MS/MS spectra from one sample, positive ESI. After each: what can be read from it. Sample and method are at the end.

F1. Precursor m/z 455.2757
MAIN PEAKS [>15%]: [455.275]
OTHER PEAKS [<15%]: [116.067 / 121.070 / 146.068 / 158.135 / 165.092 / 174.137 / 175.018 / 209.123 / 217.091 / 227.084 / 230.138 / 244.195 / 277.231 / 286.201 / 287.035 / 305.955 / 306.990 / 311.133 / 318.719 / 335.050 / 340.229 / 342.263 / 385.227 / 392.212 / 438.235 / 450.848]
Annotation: The ion is C26H40NaO5+. Another ion of the same compound would help confirm this. Observed at 7.5 min.

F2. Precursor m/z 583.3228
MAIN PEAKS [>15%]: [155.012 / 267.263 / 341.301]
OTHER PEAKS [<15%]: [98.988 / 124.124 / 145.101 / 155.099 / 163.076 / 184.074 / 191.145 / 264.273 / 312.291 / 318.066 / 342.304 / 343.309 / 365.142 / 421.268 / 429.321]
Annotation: Ion formula probably C27H52O11P+. This scan alone may not settle the call. Observed at 7.1 min.
Peak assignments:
429.321: C24H45O6+
421.268: C21H42O6P+
163.076: C10H11O2+
145.101: C11H13+

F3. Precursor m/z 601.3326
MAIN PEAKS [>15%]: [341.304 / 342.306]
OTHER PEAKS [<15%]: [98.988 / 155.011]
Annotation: A weak lead: LPI 18:0, C27H53O12P, [M+H]+. Observed at 7.2 min.
Peak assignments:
341.304: C21H41O3+

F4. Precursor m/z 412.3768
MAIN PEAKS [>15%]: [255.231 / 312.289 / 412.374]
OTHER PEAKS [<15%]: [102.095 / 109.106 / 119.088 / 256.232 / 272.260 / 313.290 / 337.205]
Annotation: Ion formula probably C25H50NO3+. This scan alone may not settle the call. Observed at 7.1 min.
Peak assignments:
412.374: precursor
312.289: C19H38NO2+
255.231: C16H31O2+

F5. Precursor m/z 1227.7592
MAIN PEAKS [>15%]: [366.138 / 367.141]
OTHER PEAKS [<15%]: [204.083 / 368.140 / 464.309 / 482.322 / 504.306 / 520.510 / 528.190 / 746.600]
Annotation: Likely formula C60H110N2O23 ([M+H]+, ion C60H111N2O23+). This scan alone may not settle the call. Observed at 7.3 min.
Possible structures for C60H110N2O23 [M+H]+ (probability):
11% Gb4Cer d18:1/16:0, CCCCCCCCCCCCCC=CC(O)C(COC1OC(CO)C(OC2OC(CO)C(OC3OC(CO)C(O)C(OC4OC(CO)C(O)C(O)C4NC(C)=O)C3O)C(O)C2O)C(O)C1O)NC(=O)CCCCCCCCCCCCCCC
8% GA1 d18:1/16:0, CCCCCCCCCCCCCC=CC(O)C(COC1OC(CO)C(OC2OC(CO)C(OC3OC(CO)C(O)C(OC4OC(CO)C(O)C(O)C4O)C3NC(C)=O)C(O)C2O)C(O)C1O)NC(=O)CCCCCCCCCCCCCCC
5% GA1 d20:1/14:0, CCCCCCCCCCCCCCCC=CC(O)C(COC1OC(CO)C(OC2OC(CO)C(OC3OC(CO)C(O)C(OC4OC(CO)C(O)C(O)C4O)C3NC(C)=O)C(O)C2O)C(O)C1O)NC(=O)CCCCCCCCCCCCC
3% GA1 d18:0/28:5, CCCCCCC=CCCCCCCCC(=O)NC(COC1OC(CO)C(OC2OC(CO)C(OC3OC(CO)C(O)C(OC4OC(CO)C(O)C(O)C4O)C3NC(C)=O)C(O)C2O)C(O)C1O)C(O)CCCCCCCCCCCCCCC
3% GA1 d20:0/14:1, CCCCC=CCCCCCCCC(=O)NC(COC1OC(CO)C(OC2OC(CO)C(OC3OC(CO)C(O)C(OC4OC(CO)C(O)C(O)C4O)C3NC(C)=O)C(O)C2O)C(O)C1O)C(O)CCCCCCCCCCCCCCCCC
70% not listed
Peak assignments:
366.138: C14H24NO10+

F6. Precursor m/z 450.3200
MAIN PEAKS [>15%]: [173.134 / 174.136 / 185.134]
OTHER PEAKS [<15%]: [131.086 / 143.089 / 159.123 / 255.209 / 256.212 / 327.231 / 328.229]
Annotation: Ion formula probably C26H44NO5+. This scan alone may not settle the call. Observed at 7.5 min.

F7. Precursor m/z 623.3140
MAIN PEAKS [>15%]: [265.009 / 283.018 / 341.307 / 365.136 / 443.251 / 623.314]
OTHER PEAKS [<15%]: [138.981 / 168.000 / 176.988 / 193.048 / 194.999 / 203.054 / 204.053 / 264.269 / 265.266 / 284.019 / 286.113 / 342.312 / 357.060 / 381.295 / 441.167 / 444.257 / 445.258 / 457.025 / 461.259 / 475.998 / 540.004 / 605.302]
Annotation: A weak lead: LPI 18:0, C27H53O12P, [M+Na]+. Observed at 7.2 min.
Peak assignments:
623.314: precursor
605.302: C27H51NaO11P+ (H2O lost)
443.251: C21H41NaO6P+
381.295: C21H42NaO4+
357.060: C11H18O11P+
341.307: C21H41O3+

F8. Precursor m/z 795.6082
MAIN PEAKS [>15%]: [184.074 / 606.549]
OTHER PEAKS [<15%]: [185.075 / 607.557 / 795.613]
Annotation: A weak lead: PC O-38:5, C46H84NO7P, [M+H]+. What was isolated is the M+1 isotope of that ion. Observed at 7.5 min.

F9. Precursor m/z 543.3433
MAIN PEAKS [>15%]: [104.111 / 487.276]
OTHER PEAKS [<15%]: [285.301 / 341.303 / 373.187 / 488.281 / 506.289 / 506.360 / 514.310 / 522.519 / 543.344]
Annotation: A weak lead: LPS 18:0, C24H48NO9P, [M+NH4]+. Another ion of the same compound would help confirm this. Observed at 7.4 min.
Peak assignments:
543.344: precursor
514.310: C23H49NO9P+ (CH3N lost)
487.276: C20H44N2O9P+ (C4H8 lost)
341.303: C21H41O3+

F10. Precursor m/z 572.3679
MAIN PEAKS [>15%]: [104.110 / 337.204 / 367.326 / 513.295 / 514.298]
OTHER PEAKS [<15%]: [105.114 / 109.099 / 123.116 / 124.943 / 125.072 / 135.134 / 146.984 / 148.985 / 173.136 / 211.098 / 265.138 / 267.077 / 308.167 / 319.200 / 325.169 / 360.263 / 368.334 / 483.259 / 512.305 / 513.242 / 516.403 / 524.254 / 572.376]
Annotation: A weak lead: LPC 20:1, C28H56NO7P, [M+Na]+. Observed at 7.5 min.
Peak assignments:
513.295: C25H47NaO7P+ (C3H9N lost)
368.334: C26H42N+
265.138: C13H22NaO4+
146.984: C4H4O4P+
123.116: C9H15+

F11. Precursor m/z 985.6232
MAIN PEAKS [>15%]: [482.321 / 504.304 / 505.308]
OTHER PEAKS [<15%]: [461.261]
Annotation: Ion formula probably C46H96N2NaO14P2+. Observed at 7.3 min.

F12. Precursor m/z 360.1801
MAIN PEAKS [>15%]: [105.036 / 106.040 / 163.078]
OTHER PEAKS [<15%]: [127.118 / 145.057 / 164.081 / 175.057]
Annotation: The ion is C20H26NO5+. Another ion of the same compound would help confirm this. Much of the strong signal is not assigned to this ion. Observed at 7.1 min.

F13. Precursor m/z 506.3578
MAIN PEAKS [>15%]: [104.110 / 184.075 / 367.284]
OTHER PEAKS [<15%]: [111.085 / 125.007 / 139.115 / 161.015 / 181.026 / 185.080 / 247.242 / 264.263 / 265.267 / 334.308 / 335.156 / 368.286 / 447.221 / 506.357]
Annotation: Ion formula probably C26H53NO6P+. Observed at 7.1 min.

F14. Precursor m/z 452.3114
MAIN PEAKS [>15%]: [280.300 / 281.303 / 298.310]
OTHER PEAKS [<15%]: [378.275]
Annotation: Likely the lipid LPE O-17:1 (C22H46NO6P, [M+H]+). Observed at 7.1 min.
Peak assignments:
378.275: C19H41NO4P+ (C3H6O2 lost)
298.310: C19H40NO+
280.300: C19H38N+

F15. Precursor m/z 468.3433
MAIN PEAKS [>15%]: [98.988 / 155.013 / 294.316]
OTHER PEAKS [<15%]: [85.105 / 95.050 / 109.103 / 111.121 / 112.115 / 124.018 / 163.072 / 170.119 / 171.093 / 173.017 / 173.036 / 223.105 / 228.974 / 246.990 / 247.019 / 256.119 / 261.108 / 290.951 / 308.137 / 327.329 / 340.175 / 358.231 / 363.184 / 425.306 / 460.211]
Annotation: The ion is C23H51NO6P+. This scan alone may not settle the call. Observed at 7.5 min.

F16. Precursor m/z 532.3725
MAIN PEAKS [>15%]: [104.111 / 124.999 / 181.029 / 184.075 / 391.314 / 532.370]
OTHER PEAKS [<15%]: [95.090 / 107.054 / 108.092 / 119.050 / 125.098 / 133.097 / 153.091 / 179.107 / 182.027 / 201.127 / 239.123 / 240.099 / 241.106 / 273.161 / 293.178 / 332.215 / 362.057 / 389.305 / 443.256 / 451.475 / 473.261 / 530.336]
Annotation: Likely formula C28H54NO6P ([M+H]+, ion C28H55NO6P+). Class: Glycerophospholipids. This scan alone may not settle the call. Observed at 7.2 min.
Peak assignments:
532.370: precursor
389.305: C25H41O3+
201.127: C14H17O+
184.075: C12H10NO+
179.107: C11H15O2+
153.091: C9H13O2+
124.999: C2H6O4P+

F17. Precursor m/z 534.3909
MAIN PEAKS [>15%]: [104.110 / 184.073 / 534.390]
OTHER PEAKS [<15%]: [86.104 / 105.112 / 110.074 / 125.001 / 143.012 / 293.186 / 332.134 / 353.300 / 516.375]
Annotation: Likely formula C28H56NO6P ([M+H]+, ion C28H57NO6P+). Class: Glycerophospholipids. Observed at 7.2 min.
Peak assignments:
534.390: precursor
516.375: C28H55NO5P+ (H2O lost)
293.186: C14H30O4P+
184.073: C5H15NO4P+

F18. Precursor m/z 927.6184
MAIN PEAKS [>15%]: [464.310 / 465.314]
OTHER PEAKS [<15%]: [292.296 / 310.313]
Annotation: Ion formula probably C46H93N2O12P2+. Another ion of the same compound would help confirm this. Observed at 7.0 min.

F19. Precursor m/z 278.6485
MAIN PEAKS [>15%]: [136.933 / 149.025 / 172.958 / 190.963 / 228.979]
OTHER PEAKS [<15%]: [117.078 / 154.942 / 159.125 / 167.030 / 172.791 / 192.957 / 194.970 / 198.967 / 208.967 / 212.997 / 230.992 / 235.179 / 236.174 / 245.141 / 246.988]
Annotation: Reads as inorganic or metal-containing ion. This scan alone may not settle the call. Observed at 7.3 min.

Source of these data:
Organism or sample type: Homo sapiens
Acquired on: maXis
Run details: material: sputum; clinical group: cystic fibrosis; method: Bruker maXis Impact II, C18 reversed-phase LC-MS/MS; extract: ethyl acetate and methanol
Project: Longitudinal CF Sputum Samples
Accession: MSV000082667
